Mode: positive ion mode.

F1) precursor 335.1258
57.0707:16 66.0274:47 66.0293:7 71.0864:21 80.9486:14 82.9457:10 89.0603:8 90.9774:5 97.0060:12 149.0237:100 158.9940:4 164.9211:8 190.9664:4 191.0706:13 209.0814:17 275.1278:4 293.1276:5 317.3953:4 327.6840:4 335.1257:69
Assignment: Likely Benzyl butyl phthalate, CCCCOC(=O)c1ccccc1C(=O)OCc1ccccc1 or a close isomer (C19H20O4, [M+Na]+). Likely class: Benzene and substituted derivatives. Another ion of the same compound would help confirm this. The spectrum may be mixed. Elutes at 224 s. CE 27.5.
Fragment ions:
- 335.1257 C19H20NaO4+ (precursor)
- 275.1278 C16H19O4+ loss of C3HNa
- 209.0814 C11H13O4+
- 191.0706 C11H11O3+
- 149.0237 C8H5O3+
- 71.0864 C5H11+
- 57.0707 C4H9+

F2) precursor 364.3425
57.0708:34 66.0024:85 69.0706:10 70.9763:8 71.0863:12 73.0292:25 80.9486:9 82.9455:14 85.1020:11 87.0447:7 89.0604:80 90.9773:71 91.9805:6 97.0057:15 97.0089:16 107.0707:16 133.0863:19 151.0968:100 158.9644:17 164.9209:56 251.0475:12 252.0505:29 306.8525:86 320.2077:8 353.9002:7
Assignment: Tentatively 2-[2-(2-tetradecoxyethoxy)ethoxy]ethanol, CCCCCCCCCCCCCCOCCOCCOCCO or a related isomer (C20H42O4, [M+NH4]+). Much of the strong signal is not assigned to this ion. The spectrum may be mixed. Elutes at 225 s. CE 27.5.

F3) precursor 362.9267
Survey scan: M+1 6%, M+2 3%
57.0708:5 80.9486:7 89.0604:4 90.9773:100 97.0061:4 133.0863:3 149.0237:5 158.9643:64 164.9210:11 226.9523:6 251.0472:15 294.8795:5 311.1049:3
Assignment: Reads as salt cluster ion (C5H5O10Na6+). Elutes at 226 s. CE 27.5.

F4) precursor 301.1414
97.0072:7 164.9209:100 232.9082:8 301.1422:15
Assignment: Ion formula C16H22NaO4+; adduct and structure open. Another ion of the same compound would help confirm this. Much of the strong signal is not assigned to this ion. The spectrum may be mixed. Elutes at 227 s. CE 27.5.

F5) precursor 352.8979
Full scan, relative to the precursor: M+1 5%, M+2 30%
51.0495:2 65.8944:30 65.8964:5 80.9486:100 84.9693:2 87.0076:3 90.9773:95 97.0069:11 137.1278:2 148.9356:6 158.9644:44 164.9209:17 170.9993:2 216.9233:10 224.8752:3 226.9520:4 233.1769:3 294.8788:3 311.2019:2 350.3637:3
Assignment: Likely inorganic or metal-containing ion. Elutes at 227 s. CE 27.5.

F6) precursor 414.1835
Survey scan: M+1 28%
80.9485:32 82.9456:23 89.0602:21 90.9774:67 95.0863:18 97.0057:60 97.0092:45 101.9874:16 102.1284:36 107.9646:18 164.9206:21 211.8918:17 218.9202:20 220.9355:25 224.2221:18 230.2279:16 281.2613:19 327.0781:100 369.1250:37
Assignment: Precursor loses C2H7N to 369.1250. Fragments with one fitting formula: 102.1284 C6H16N+, 89.0602 C4H9O2+. Possible markers: 89.0602 (polyethylene glycol unit). Elutes at 227 s. CE 27.5.

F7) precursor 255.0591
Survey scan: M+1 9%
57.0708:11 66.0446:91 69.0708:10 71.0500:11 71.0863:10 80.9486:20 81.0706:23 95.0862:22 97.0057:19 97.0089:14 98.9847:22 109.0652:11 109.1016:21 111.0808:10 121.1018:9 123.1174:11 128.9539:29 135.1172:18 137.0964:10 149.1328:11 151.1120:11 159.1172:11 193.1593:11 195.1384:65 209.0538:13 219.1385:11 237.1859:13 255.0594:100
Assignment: Precursor loses CH2O2 to 209.0538. Elutes at 230 s. CE 27.5.

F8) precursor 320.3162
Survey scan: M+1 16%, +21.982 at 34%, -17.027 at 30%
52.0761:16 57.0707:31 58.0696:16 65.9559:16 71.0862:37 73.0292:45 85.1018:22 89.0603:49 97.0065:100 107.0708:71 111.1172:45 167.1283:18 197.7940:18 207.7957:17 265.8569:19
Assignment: C18H42NO3+; most likely C18H38O3 as [M+NH4]+. No structure assigned. Elutes at 230 s. CE 27.5.
Fragment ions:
- 111.1172 C8H15+
- 107.0708 C4H11O3+
- 85.1018 C6H13+
- 73.0292 C3H5O2+
- 71.0862 C5H11+
- 57.0707 C4H9+
Ranked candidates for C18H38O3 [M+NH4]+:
- 2-(2-tetradecoxyethoxy)ethanol, CCCCCCCCCCCCCCOCCOCCO 0.48
- CC(C)CCCCCCCCCCCOCCOCCO (in silico) 0.04
- not listed 0.48

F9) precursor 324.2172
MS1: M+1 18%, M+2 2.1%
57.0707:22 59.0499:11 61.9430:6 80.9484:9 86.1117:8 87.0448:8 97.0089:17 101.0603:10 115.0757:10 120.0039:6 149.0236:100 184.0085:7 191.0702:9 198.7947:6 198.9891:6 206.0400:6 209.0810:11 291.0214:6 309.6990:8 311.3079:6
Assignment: C18H30NO4+; most likely C18H26O4 as [M+NH4]+. No structure assigned. Likely class: Benzene and substituted derivatives. A better scan would help confirm this. Elutes at 231 s. CE 27.5.
Fragment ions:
- 209.0810 C11H13O4+
- 149.0236 C8H5O3+
- 115.0757 C6H11O2+
- 101.0603 C5H9O2+
- 87.0448 C4H7O2+
- 59.0499 C3H7O+
- 57.0707 C4H9+

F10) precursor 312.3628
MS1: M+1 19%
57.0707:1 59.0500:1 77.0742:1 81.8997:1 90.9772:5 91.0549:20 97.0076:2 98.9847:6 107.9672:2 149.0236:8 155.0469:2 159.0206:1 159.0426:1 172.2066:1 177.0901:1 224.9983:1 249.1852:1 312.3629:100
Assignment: Fragments with one fitting formula: 172.2066 C11H26N+, 91.0549 C7H7+. Possible markers: 91.0549 (benzyl or tropylium). Elutes at 233 s. CE 27.5.

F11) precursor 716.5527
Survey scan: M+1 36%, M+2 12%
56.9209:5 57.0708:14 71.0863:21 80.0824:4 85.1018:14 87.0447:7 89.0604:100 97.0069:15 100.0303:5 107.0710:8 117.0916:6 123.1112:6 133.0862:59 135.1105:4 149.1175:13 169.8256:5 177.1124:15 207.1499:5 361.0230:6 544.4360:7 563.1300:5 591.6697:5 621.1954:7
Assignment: Tentatively CCCCCCCCCCCCCCOCCOCCOCCOCCOCCOCCOCCOCCOCCOCCOCCO or a related isomer (C36H74O12, [M+NH4]+). Likely class: Organooxygen compounds. Elutes at 233 s. CE 27.5.
Fragment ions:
- 177.1124 C8H17O4+
- 149.1175 C7H17O3+
- 133.0862 C6H13O3+
- 117.0916 C6H13O2+
- 107.0710 C4H11O3+
- 89.0604 C4H9O2+
- 87.0447 C4H7O2+
- 85.1018 C6H13+
- 71.0863 C5H11+
- 57.0708 C4H9+
Ranked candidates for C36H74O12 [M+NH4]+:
- CCCCCCCCCCCCCCOCCOCCOCCOCCOCCOCCOCCOCCOCCOCCOCCO 0.54
- not listed 0.46

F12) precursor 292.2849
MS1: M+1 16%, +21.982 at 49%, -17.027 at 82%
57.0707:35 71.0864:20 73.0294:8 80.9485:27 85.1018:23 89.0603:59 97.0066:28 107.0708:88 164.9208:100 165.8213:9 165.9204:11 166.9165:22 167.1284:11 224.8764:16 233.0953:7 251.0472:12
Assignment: C16H38NO3+; most likely C16H34O3 as [M+NH4]+. No structure assigned. Elutes at 233 s. CE 27.5.

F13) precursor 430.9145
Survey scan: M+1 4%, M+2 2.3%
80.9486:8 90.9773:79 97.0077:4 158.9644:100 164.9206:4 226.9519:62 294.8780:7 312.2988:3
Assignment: Reads as salt cluster ion (C6H6O12Na7+). Elutes at 234 s. CE 27.5.

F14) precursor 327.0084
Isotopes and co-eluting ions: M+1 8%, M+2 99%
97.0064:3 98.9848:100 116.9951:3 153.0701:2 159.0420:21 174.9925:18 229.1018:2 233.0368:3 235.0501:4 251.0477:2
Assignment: Best ion formula, uncertain: C9H19Cl3O4P+. Elutes at 234 s. CE 27.5.

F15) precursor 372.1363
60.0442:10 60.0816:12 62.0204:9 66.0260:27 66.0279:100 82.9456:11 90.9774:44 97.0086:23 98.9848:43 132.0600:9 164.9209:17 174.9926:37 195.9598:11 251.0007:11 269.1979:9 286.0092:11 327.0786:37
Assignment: Precursor loses C2H7N to 327.0786. Fragments with one fitting formula: 60.0442 C2H6NO+. The spectrum may be mixed. Elutes at 235 s. CE 27.5.

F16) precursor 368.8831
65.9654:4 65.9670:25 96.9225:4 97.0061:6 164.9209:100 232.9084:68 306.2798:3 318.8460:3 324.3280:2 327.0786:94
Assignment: Likely inorganic or metal-containing ion. The spectrum may be mixed. Elutes at 235 s. CE 27.5.

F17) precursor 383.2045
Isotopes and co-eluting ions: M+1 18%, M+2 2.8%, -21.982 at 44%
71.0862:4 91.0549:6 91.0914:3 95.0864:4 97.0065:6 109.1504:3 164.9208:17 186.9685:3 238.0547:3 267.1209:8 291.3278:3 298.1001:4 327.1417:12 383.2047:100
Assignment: Best ion formula, uncertain: C18H32NaO7+. Elutes at 235 s. CE 27.5.

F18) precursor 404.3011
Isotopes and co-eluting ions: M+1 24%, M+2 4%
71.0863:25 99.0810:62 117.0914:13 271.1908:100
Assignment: Tentatively Tricaproin (C6:0), CCCCCC(=O)OCC(COC(=O)CCCCC)OC(=O)CCCCC (C21H38O6, [M+NH4]+). Elutes at 237 s. CE 27.5.
Fragment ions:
- 271.1908 C15H27O4+
- 117.0914 C6H13O2+
- 99.0810 C6H11O+
- 71.0863 C5H11+
Ranked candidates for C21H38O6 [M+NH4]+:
- Tricaproin (C6:0), CCCCCC(=O)OCC(COC(=O)CCCCC)OC(=O)CCCCC 0.62
- not listed 0.38

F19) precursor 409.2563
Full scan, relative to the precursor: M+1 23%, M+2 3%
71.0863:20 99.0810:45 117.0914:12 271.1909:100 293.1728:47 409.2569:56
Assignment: [M+Na]+ of C21H38O6, probably Tricaproin (C6:0), CCCCCC(=O)OCC(COC(=O)CCCCC)OC(=O)CCCCC. Likely class: Glycerolipids. Elutes at 237 s. CE 27.5.
Fragment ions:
- 409.2569 C21H38NaO6+ (precursor)
- 293.1728 C15H26NaO4+
- 271.1909 C15H27O4+
- 117.0914 C6H13O2+ (*OC(=O)CCCCC)
- 99.0810 C6H11O+ (*C(=O)CCCCC)
- 71.0863 C5H11+ (*CCCCC)
Ranked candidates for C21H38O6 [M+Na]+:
- Tricaproin (C6:0), CCCCCC(=O)OCC(COC(=O)CCCCC)OC(=O)CCCCC 0.71
- 2,3-bis(2-methylpentanoyloxy)propyl 2-methylpentanoate, CCCC(C)C(=O)OCC(COC(=O)C(C)CCC)OC(=O)C(C)CCC 0.04
- 2,3-bis(2-ethylbutanoyloxy)propyl 2-ethylbutanoate, CCC(CC)C(=O)OCC(COC(=O)C(CC)CC)OC(=O)C(CC)CC 0.04
- not listed 0.21

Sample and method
Source: Homo sapiens
Acquired on: Thermo Q Exactive Orbitrap
Time: day 0
Extract: ACN phase
Treatment: adipogenic differentiation cocktail
Method: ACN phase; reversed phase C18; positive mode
Strain: TERT-hWA
Material: Adipocyte spheroids
Dataset: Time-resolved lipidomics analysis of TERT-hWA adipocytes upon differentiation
